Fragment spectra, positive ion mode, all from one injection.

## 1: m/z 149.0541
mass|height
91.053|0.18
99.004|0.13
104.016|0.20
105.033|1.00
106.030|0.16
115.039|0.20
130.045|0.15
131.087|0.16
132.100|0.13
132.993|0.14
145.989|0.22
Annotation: No confident match or formula. Retention 2.8 min.

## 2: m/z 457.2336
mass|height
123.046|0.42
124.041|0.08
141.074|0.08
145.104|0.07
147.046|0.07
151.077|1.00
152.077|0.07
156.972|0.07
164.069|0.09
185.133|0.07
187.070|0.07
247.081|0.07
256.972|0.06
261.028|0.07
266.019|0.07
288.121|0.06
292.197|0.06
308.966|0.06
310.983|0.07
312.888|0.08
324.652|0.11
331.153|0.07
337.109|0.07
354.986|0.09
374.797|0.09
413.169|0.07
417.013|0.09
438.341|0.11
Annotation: Tentative composition C25H33N2O6+. Retention 3.7 min.

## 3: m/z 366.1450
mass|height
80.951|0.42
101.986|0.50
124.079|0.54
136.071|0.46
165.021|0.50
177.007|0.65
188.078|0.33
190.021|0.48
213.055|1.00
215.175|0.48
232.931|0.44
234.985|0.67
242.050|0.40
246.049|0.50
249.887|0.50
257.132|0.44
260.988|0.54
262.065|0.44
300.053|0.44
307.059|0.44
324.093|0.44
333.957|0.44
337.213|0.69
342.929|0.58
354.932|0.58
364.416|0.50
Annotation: Tentative composition C20H20N3O4+. Retention 3.4 min.

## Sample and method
Organism or sample type: Homo sapiens
Mass spectrometer: impact
Sample metadata: extract: ethanol-water (9:1); time: day 24; clinical group: healthy; method: C18 reverse phase, ESI positive, Maxis Impact HD; material: feces
Project: Malawi Legume Study
